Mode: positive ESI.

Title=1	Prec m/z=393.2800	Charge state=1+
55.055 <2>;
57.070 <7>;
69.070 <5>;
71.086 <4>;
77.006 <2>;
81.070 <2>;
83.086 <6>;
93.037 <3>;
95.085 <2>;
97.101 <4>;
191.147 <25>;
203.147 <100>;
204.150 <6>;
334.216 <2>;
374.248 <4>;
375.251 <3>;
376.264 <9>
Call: By mass alone: 83.086 C6H11+, 69.070 C5H9+, 57.070 C4H9+. RT = 3.4 min

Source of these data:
Source given for the study: environmental samples
Mass spectrometer: Q Exactive
Study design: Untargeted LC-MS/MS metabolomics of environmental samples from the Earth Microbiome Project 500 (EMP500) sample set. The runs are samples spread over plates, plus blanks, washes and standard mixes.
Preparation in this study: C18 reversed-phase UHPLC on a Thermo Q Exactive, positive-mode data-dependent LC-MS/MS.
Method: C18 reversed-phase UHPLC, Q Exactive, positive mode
Data set: EMP 500 Metabolomics
MassIVE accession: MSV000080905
